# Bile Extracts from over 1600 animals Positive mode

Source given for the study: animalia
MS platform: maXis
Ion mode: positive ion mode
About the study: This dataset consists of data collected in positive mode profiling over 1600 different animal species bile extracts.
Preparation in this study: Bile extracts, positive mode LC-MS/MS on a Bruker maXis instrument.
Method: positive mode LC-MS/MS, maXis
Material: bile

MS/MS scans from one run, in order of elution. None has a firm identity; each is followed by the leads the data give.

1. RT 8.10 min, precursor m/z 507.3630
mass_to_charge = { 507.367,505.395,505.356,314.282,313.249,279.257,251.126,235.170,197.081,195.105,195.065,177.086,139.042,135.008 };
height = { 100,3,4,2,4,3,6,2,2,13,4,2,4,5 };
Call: Ion formula C28H52NaO6+; adduct and structure open. A better scan would help confirm this.

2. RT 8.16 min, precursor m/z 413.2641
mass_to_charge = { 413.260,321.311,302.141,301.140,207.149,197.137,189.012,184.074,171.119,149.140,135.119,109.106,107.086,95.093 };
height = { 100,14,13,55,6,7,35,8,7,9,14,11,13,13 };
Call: Fragments with one fitting formula: 149.140 C5H17N4O+, 107.086 C8H11+. Formula: undetermined. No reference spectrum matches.

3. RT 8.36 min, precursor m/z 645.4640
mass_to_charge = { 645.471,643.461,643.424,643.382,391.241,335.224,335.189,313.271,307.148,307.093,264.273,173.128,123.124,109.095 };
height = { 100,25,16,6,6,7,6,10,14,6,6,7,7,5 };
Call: Ion formula probably C39H65O7+. A better scan would help confirm this.

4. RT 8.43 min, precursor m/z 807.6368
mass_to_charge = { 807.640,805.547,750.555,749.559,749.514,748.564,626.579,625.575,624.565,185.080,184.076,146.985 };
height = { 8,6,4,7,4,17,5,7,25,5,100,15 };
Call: Likely the lipid SM 42:5;O2 (C47H87N2O6P, [M+H]+). A better scan would help confirm this. Confidence 0.70.
Peak formulas, by exact mass: 146.985 C4H4O4P+; 184.076 C12H10NO+; 748.564 C44H79NO6P+ loss of C3H9N; 749.559 C43H78N2O6P+ loss of C4H10; 807.640 C47H88N2O6P+ (precursor)

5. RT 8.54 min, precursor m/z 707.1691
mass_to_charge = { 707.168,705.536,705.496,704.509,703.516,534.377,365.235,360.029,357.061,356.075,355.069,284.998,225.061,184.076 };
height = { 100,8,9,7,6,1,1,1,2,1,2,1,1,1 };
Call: Likely siloxane background ion. A better scan would help confirm this. Confidence 0.93.

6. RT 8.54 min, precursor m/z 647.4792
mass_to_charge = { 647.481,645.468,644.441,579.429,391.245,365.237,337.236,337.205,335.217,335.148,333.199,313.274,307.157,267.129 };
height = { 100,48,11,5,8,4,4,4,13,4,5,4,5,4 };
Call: Ion formula probably C37H68NaO7+. A better scan would help confirm this.

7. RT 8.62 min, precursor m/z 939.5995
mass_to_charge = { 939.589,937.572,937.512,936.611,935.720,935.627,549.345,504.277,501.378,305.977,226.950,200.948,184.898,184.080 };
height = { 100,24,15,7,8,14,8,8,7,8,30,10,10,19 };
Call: Ion formula probably C51H88O13P+. A better scan would help confirm this.

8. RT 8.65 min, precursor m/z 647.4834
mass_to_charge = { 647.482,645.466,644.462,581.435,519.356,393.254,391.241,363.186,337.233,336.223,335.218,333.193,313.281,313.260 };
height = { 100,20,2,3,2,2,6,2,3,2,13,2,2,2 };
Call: Ion formula C37H68NaO7+; adduct and structure open. A better scan would help confirm this.
